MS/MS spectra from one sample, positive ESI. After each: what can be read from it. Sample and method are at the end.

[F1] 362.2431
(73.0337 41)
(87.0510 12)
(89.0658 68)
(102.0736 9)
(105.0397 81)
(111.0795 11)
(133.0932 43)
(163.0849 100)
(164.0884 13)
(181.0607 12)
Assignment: Tentative composition C20H32N3O3+. Another ion of the same compound would help confirm this. Much of the strong signal is not assigned to this ion. RT = 3.6 min

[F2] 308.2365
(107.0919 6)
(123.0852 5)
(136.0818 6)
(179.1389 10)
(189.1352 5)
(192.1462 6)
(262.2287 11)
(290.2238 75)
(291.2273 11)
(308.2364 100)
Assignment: Precursor loses H2O to 290.2238, CH2O2 to 262.2287. Formula candidates: C17H30N3O2+ (31% of fragment height). RT = 4.3 min

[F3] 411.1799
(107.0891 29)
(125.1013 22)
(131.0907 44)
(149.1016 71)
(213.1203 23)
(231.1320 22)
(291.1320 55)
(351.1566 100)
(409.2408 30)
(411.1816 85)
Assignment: Precursor loses C2H4O2 to 351.1566. RT = 4.4 min

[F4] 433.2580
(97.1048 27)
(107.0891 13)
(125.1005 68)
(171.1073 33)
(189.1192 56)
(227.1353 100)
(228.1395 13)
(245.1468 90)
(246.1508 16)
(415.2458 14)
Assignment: Precursor loses H2O to 415.2458. RT = 4.8 min

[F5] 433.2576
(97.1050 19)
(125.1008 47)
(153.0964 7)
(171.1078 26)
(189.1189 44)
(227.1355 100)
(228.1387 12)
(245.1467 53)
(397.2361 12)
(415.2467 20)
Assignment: Precursor loses H2O to 415.2467, 2 H2O to 397.2361. RT = 4.9 min

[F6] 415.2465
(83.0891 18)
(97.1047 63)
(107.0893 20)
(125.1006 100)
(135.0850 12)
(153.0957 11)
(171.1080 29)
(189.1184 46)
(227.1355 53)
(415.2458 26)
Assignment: Tentative composition C23H36NaO5+. Another ion of the same compound would help confirm this. Much of the strong signal is not assigned to this ion. RT = 4.9 min

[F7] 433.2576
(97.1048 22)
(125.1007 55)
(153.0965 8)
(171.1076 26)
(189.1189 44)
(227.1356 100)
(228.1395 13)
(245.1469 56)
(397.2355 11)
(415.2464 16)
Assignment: Precursor loses H2O to 415.2464, 2 H2O to 397.2355. RT = 4.9 min

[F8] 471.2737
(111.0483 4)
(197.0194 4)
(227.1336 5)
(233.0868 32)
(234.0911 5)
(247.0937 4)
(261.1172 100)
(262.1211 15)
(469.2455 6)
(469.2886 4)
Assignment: Tentative composition C26H40NaO6+. Another ion of the same compound would help confirm this. Much of the strong signal is not assigned to this ion. RT = 5.0 min

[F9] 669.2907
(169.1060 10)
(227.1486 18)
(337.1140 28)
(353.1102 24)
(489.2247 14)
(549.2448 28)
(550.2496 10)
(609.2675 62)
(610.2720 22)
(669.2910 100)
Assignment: Precursor loses C2H4O2 to 609.2675, C6H12O6 to 489.2247. RT = 5.3 min

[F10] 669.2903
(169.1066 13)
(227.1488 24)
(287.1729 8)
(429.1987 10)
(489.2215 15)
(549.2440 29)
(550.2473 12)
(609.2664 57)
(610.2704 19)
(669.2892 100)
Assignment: Precursor loses C2H4O2 to 609.2664, C6H12O6 to 489.2215. RT = 5.3 min

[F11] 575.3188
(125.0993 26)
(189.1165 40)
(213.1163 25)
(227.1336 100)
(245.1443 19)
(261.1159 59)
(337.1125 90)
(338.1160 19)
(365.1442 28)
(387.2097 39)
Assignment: Unknown. RT = 5.5 min

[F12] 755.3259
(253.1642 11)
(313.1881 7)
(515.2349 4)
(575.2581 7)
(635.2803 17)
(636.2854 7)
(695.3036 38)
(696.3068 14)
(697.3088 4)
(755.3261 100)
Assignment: Precursor loses C2H4O2 to 695.3036, C6H12O6 to 575.2581. RT = 5.5 min

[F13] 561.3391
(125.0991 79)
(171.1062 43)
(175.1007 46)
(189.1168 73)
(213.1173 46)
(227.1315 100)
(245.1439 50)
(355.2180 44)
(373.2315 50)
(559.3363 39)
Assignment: No confident match or formula. RT = 5.6 min

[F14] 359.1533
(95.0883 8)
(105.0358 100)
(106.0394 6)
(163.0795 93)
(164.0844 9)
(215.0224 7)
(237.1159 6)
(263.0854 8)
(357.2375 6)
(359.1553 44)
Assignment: Formula candidates: C18H23N4O2S+ (84% of fragment height). RT = 5.6 min

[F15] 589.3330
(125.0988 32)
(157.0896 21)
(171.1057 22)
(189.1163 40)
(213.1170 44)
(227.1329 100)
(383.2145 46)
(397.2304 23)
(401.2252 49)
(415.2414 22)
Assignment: No annotation. RT = 5.6 min

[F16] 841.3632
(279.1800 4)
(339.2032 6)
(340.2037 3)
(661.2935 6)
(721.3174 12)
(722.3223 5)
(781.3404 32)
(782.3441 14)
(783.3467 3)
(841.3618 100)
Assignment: Precursor loses C2H4O2 to 781.3404, C6H12O6 to 661.2935. RT = 5.7 min

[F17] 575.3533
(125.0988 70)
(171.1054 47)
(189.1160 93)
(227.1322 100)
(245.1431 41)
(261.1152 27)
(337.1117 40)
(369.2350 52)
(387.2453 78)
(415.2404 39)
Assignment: Formula candidates: C35H47N2O5+ (86% of fragment height). RT = 5.7 min

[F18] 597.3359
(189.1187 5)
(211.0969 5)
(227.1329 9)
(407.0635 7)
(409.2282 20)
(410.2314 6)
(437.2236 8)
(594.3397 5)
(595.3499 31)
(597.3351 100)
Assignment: Unknown. RT = 5.8 min

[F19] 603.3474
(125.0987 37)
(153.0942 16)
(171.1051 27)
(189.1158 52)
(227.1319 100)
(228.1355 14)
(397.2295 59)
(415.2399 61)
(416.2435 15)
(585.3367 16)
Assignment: Precursor loses H2O to 585.3367. RT = 5.8 min

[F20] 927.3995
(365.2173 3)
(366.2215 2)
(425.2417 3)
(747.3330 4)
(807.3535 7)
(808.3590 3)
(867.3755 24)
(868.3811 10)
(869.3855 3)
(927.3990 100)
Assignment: Precursor loses C2H4O2 to 867.3755, C6H12O6 to 747.3330. RT = 5.9 min

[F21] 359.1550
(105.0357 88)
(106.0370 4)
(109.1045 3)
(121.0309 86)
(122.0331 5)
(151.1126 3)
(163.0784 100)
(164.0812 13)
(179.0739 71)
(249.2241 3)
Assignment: Formula candidates: C18H23N4O2S+ (79% of fragment height). RT = 5.9 min

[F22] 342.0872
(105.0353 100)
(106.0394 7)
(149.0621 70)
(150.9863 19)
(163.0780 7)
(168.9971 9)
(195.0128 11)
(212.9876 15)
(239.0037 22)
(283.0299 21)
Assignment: Formula candidates: C10H21N3O6PS+ (100% of fragment height); C11H21ClN3O5S+ (100% of fragment height). RT = 6.0 min

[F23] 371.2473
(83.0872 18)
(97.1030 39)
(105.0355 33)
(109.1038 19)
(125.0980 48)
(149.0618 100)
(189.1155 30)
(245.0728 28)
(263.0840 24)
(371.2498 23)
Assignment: Fragments with one fitting formula: 125.0980 C8H13O+, 97.1030 C7H13+, 83.0872 C6H11+. RT = 6.2 min

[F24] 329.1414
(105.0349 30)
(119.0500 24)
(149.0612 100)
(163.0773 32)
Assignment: Tentatively 2-(2-benzoyloxyethoxy)ethyl 4-methylbenzoate, Cc1ccc(C(=O)OCCOCCOC(=O)c2ccccc2)cc1 (C19H20O5, [M+H]+). Class: Benzene and substituted derivatives. RT = 6.4 min.
Candidates for C19H20O5 [M+H]+, with the chance of each: 2-(2-benzoyloxyethoxy)ethyl 4-methylbenzoate, Cc1ccc(C(=O)OCCOCCOC(=O)c2ccccc2)cc1: 0.61; not listed: 0.39
Annotated peaks: 105.0349: C7H5O+; 119.0500: C8H7O+; 149.0612: C9H9O2+ loss of C10H12O3; 163.0773: C10H11O2+ loss of C9H10O3

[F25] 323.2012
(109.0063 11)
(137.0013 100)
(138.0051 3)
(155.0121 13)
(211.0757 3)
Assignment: Likely formula C15H31O5P ([M+H]+, ion C15H32O5P+). Class: Organic phosphonic acids and derivatives. This scan alone may not settle the call. RT = 6.5 min.
Candidates for C15H31O5P [M+H]+, with the chance of each: butyl 3-dibutoxyphosphorylpropanoate, CCCCOC(=O)CCP(=O)(OCCCC)OCCCC: 0.36; not listed: 0.64
Annotated peaks: 109.0063: C2H6O3P+; 137.0013: C3H6O4P+ loss of C12H26O

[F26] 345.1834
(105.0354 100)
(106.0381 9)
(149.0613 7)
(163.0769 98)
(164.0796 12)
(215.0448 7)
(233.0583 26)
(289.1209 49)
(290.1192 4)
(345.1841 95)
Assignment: Likely formula C15H31O5P ([M+Na]+, ion C15H31NaO5P+). Class: Organic phosphonic acids and derivatives. This scan alone may not settle the call. RT = 6.5 min.
Candidates for C15H31O5P [M+Na]+, with the chance of each: butyl 3-dibutoxyphosphorylpropanoate, CCCCOC(=O)CCP(=O)(OCCCC)OCCCC: 0.33; butyl 2-dibutoxyphosphorylpropanoate, CCCCOC(=O)C(C)P(=O)(OCCCC)OCCCC: 0.05; not listed: 0.62
Annotated peaks: 105.0354: C7H5O+; 149.0613: C9H9O2+ loss of C6H22NaO3P; 163.0769: C10H11O2+ loss of C5H20NaO3P; 215.0448: C7H13NaO4P+ loss of C8H18O; 289.1209: C11H23NaO5P+ loss of C4H8; 345.1841: C15H31NaO5P+ precursor

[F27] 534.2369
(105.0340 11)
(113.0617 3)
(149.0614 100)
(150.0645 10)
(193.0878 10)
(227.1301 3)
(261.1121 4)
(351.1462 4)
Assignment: Likely formula C27H32O10 ([M+NH4]+, ion C27H36NO10+). Class: Benzene and substituted derivatives. This scan alone may not settle the call. RT = 6.5 min.
Candidates for C27H32O10 [M+NH4]+, with the chance of each: O=C(CCCC(=O)OCCOCCOC(=O)c1ccccc1)OCCOCCOC(=O)c1ccccc1 (in silico): 0.13; CC(CC(=O)OCCOCCOC(=O)c1ccccc1)C(=O)OCCOCCOC(=O)c1ccccc1 (in silico): 0.03; not listed: 0.84
Annotated peaks: 105.0340: C7H5O+; 149.0614: C9H9O2+; 193.0878: C11H13O3+

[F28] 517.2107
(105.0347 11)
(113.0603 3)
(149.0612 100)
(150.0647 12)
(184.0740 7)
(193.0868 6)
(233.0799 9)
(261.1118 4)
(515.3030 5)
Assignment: Tentative composition C27H33O10+. Class: Benzene and substituted derivatives. This scan alone may not settle the call. RT = 6.5 min.
Candidates for C27H32O10 [M+H]+, with the chance of each: O=C(CCCC(=O)OCCOCCOC(=O)c1ccccc1)OCCOCCOC(=O)c1ccccc1 (in silico): 0.12; CC(C)(C(=O)OCCOCCOC(=O)c1ccccc1)C(=O)OCCOCCOC(=O)c1ccccc1 (in silico): 0.03; not listed: 0.85
Annotated peaks: 105.0347: C7H5O+; 149.0612: C9H9O2+; 193.0868: C11H13O3+; 233.0799: C13H13O4+

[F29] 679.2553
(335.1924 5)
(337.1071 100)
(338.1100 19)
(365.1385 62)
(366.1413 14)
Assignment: Tentative composition C38H40NaO10+. Another ion of the same compound would help confirm this. RT = 6.6 min

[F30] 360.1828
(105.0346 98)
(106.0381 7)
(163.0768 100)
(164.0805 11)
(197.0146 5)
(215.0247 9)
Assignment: Tentatively Di(propylene glycol) dibenzoate, CC(COCC(C)OC(=O)c1ccccc1)OC(=O)c1ccccc1 (C20H22O5, [M+NH4]+). Class: Benzene and substituted derivatives. RT = 6.6 min.
Candidates for C20H22O5 [M+NH4]+, with the chance of each: Di(propylene glycol) dibenzoate, CC(COCC(C)OC(=O)c1ccccc1)OC(=O)c1ccccc1: 0.62; 2-(2-benzoyloxypropoxy)propyl benzoate, CC(COC(=O)c1ccccc1)OCC(C)OC(=O)c1ccccc1: 0.14; 2-(1-benzoyloxypropan-2-yloxy)propyl benzoate, CC(COC(=O)c1ccccc1)OC(C)COC(=O)c1ccccc1: 0.06; 3-(3-benzoyloxypropoxy)propyl benzoate, O=C(OCCCOCCCOC(=O)c1ccccc1)c1ccccc1: 0.04; not listed: 0.14
Annotated peaks: 105.0346: C7H5O+; 163.0768: C10H11O2+ loss of C10H15NO3

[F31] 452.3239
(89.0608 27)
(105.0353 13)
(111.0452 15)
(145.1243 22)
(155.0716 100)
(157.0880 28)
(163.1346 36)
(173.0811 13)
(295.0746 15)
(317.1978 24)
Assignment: Tentatively Bis[2-(2-butoxyethoxy)ethyl] hexandioate, CCCCOCCOCCOC(=O)CCCCC(=O)OCCOCCOCCCC (C22H42O8, [M+NH4]+). RT = 6.7 min.
Candidates for C22H42O8 [M+NH4]+, with the chance of each: Bis[2-(2-butoxyethoxy)ethyl] hexandioate, CCCCOCCOCCOC(=O)CCCCC(=O)OCCOCCOCCCC: 0.66; bis[2-[2-(2-methylpropoxy)ethoxy]ethyl] hexanedioate, CC(C)COCCOCCOC(=O)CCCCC(=O)OCCOCCOCC(C)C: 0.05; not listed: 0.29
Annotated peaks: 89.0608: C4H9O2+; 105.0353: C7H5O+; 111.0452: C6H7O2+; 145.1243: C8H17O2+; 155.0716: C8H11O3+; 157.0880: C8H13O3+; 163.1346: C8H19O3+; 173.0811: C8H13O4+

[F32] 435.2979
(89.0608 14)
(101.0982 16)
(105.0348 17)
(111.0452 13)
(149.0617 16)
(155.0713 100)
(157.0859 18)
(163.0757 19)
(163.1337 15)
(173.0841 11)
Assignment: Likely Bis[2-(2-butoxyethoxy)ethyl] hexandioate, CCCCOCCOCCOC(=O)CCCCC(=O)OCCOCCOCCCC (C22H42O8, [M+H]+). RT = 6.7 min.
Candidates for C22H42O8 [M+H]+, with the chance of each: Bis[2-(2-butoxyethoxy)ethyl] hexandioate, CCCCOCCOCCOC(=O)CCCCC(=O)OCCOCCOCCCC: 0.72; bis[2-[2-(2-methylpropoxy)ethoxy]ethyl] hexanedioate, CC(C)COCCOCCOC(=O)CCCCC(=O)OCCOCCOCC(C)C: 0.05; not listed: 0.23
Annotated peaks: 89.0608: C4H9O2+; 101.0982: C6H13O+; 105.0348: C7H5O+; 111.0452: C6H7O2+; 149.0617: C9H9O2+; 155.0713: C8H11O3+; 157.0859: C8H13O3+; 163.0757: C10H11O2+; 163.1337: C8H19O3+

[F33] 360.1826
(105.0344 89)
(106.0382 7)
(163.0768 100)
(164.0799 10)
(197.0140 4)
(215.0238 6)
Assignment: Tentatively Di(propylene glycol) dibenzoate, CC(COCC(C)OC(=O)c1ccccc1)OC(=O)c1ccccc1 (C20H22O5, [M+NH4]+). Class: Benzene and substituted derivatives. RT = 6.7 min.
Candidates for C20H22O5 [M+NH4]+, with the chance of each: Di(propylene glycol) dibenzoate, CC(COCC(C)OC(=O)c1ccccc1)OC(=O)c1ccccc1: 0.63; 2-(2-benzoyloxypropoxy)propyl benzoate, CC(COC(=O)c1ccccc1)OCC(C)OC(=O)c1ccccc1: 0.14; 2-(1-benzoyloxypropan-2-yloxy)propyl benzoate, CC(COC(=O)c1ccccc1)OC(C)COC(=O)c1ccccc1: 0.06; 3-(3-benzoyloxypropoxy)propyl benzoate, O=C(OCCCOCCCOC(=O)c1ccccc1)c1ccccc1: 0.04; not listed: 0.13
Annotated peaks: 105.0344: C7H5O+; 163.0768: C10H11O2+ loss of C10H15NO3

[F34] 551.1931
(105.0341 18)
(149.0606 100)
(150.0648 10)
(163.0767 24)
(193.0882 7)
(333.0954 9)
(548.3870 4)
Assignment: Likely formula C30H30O10 ([M+H]+, ion C30H31O10+). RT = 6.7 min.
Candidates for C30H30O10 [M+H]+, with the chance of each: O=C(OCCOCCOC(=O)c1ccccc1C(=O)OCCOCCOC(=O)c1ccccc1)c1ccccc1 (in silico): 0.19; not listed: 0.81
Annotated peaks: 105.0341: C7H5O+; 149.0606: C9H9O2+; 163.0767: C10H11O2+; 193.0882: C11H13O3+; 333.0954: C17H17O7+

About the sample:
Source: Homo sapiens
Instrument: maXis
Preparation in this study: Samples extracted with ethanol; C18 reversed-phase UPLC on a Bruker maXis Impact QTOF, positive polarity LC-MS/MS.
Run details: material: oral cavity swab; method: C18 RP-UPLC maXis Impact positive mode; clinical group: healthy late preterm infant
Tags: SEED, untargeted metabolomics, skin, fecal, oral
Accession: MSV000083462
